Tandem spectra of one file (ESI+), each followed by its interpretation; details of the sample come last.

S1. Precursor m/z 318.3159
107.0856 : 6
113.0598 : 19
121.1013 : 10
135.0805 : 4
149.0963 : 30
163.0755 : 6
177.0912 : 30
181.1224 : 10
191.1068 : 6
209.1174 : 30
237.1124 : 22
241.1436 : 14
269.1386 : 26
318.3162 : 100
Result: Fragments with one fitting formula: 121.1013 C9H13+, 113.0598 C6H9O2+, 107.0856 C8H11+. Formula: undetermined. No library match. It comes off at 574 s.

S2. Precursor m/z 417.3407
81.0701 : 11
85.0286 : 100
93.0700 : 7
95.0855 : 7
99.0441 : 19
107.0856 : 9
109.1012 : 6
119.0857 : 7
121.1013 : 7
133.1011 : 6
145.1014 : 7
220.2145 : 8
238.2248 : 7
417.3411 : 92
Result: Fragments with one fitting formula: 145.1014 C11H13+, 133.1011 C10H13+, 121.1013 C9H13+, 119.0857 C9H11+, 109.1012 C8H13+, 107.0856 C8H11+, 99.0441 C5H7O2+, 95.0855 C7H11+, 93.0700 C7H9+, 85.0286 C4H5O2+, 81.0701 C6H9+. Formula candidates: C24H49O3S+ 0.10. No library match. It comes off at 566 s.

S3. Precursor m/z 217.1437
77.0058 : 15
79.0545 : 8 [C6H7+]
81.0701 : 8 [C6H9+]
83.0857 : 26 [C6H11+]
91.0213 : 6
93.0700 : 7 [C7H9+]
97.1013 : 84 [C7H13+]
107.0856 : 31 [C8H11+]
111.1170 : 7 [C8H15+]
125.0962 : 100 [C8H13O+ (C3H8O3 lost)]
135.0806 : 23 [C9H11O+ (C2H10O3 lost)]
153.0912 : 18 [C9H13O2+ (C2H8O2 lost)]
157.1224 : 9 [C9H17O2+ from *CCCCCCCC(=O)OC]
203.1279 : 59 [C10H19O4+ (CH2 lost)]
Result: [M+H]+ of C11H20O4, probably Dimethyl azelate, COC(=O)CCCCCCCC(=O)OC. It comes off at 564 s.
Chance of each structure for C11H20O4 [M+H]+: Dimethyl azelate, COC(=O)CCCCCCCC(=O)OC (70%); 10-Methoxy-10-oxodecanoic acid, COC(=O)CCCCCCCCC(=O)O (4%); something else (26%)

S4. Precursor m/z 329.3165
98.9843 : 11
268.2639 : 100 [C17H34NO+ (C2H7NO lost)]
Result: Tentatively N,N-dimethyl-3-(tetradecanoylamino)propan-1-amine oxide, CCCCCCCCCCCCCC(=O)NCCC[N+](C)(C)[O-] or a related isomer (C19H40N2O2, [M+H]+). It comes off at 572 s.
Chance of each structure for C19H40N2O2 [M+H]+: N,N-dimethyl-3-(tetradecanoylamino)propan-1-amine oxide, CCCCCCCCCCCCCC(=O)NCCC[N+](C)(C)[O-] (57%); something else (43%)

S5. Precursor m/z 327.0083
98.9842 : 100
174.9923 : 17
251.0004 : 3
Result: Best ion formula, uncertain: C9H19Cl3O4P+. It comes off at 567 s.
Chance of each structure for C9H18Cl3O4P [M+H]+: Tris(2-chloropropyl) phosphate, CC(Cl)COP(=O)(OCC(C)Cl)OCC(C)Cl (39%); Tris(1-chloro-2-propyl)phosphate, CC(CCl)OP(=O)(OC(C)CCl)OC(C)CCl (17%); bis(1-chloropropan-2-yl) 2-chloropropyl phosphate, CC(Cl)COP(=O)(OC(C)CCl)OC(C)CCl (6%); 1-chloropropan-2-yl bis(2-chloropropyl) phosphate, CC(Cl)COP(=O)(OCC(C)Cl)OC(C)CCl (4%); Tris(3-chloropropyl) phosphate, O=P(OCCCCl)(OCCCCl)OCCCCl (4%); something else (30%)

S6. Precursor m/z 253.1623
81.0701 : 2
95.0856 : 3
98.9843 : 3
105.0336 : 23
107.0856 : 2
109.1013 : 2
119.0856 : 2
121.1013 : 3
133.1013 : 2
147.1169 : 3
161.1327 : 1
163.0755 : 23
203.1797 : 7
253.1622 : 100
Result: Fragments with one fitting formula: 161.1327 C12H17+, 147.1169 C11H15+, 133.1013 C10H13+, 121.1013 C9H13+, 119.0856 C9H11+, 109.1013 C8H13+, 107.0856 C8H11+, 95.0856 C7H11+, 81.0701 C6H9+. Formula: undetermined. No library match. It comes off at 569 s.

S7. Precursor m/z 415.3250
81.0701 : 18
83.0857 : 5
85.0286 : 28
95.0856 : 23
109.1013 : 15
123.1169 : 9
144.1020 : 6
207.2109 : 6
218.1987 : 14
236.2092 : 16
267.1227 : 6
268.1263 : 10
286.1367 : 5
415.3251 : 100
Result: Fragments with one fitting formula: 144.1020 C7H14NO2+, 123.1169 C9H15+, 109.1013 C8H13+, 95.0856 C7H11+, 85.0286 C4H5O2+, 83.0857 C6H11+, 81.0701 C6H9+. Formula: undetermined. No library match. It comes off at 568 s.

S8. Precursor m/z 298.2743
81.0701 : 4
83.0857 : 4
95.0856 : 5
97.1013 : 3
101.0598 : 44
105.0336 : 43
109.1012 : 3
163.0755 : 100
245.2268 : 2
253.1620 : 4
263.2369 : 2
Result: Ion formula C18H36NO2+; adduct and structure open. It comes off at 577 s.

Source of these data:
Source given for the study: environmental samples
Acquired on: Q Exactive
Study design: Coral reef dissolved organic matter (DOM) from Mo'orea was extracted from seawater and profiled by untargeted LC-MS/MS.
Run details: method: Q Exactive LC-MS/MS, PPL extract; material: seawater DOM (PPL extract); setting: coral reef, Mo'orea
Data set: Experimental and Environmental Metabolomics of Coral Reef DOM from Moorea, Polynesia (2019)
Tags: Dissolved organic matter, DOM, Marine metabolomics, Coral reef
